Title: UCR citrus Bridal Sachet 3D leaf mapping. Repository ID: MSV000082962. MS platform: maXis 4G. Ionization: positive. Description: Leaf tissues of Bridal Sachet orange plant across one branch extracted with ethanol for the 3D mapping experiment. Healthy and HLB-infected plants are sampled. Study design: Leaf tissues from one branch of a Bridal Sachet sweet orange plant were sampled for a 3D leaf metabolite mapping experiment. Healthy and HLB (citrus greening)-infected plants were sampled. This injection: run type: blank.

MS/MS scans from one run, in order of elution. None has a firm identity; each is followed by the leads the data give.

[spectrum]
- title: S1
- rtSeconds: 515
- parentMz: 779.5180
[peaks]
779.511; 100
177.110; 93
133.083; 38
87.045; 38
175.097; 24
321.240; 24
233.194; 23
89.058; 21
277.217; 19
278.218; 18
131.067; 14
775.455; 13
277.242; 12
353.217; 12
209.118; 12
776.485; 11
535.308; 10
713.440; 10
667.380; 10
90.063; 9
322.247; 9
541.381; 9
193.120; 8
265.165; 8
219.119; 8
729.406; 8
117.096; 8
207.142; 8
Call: Best ion formula, uncertain: C40H75O14+. Another ion of the same compound would help confirm this.
Annotated peaks: 87.045: C4H7O2+; 89.058: C4H9O2+; 175.097: C8H15O4+; 193.120: C12H17O2+; 209.118: C12H17O3+; 265.165: C12H25O6+; 277.217: C18H29O2+; 321.240: C20H33O3+; 353.217: C16H33O8+; 535.308: C26H47O11+; 713.440: C38H65O12+ (loss of C2H10O2); 779.511: C40H75O14+ (precursor)

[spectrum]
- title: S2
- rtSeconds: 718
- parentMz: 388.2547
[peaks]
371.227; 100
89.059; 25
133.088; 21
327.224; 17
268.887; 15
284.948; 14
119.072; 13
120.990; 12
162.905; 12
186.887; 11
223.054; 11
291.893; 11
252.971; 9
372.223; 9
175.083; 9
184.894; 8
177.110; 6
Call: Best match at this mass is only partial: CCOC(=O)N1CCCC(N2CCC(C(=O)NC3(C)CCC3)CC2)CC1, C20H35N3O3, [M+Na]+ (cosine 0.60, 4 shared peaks). No confident formula. Mass differences fit NH3 to 371.227. Low-mass fragments fit 89.059 C4H9O2+.

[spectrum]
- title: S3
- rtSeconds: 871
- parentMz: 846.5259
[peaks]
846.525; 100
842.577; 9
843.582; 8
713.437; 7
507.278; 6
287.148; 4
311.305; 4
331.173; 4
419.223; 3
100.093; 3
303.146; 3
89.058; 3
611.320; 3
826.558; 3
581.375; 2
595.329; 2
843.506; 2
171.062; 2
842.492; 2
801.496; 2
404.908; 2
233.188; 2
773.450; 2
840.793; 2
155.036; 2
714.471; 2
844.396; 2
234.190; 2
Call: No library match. No confident formula. Low-mass fragments fit 89.058 C4H9O2+.
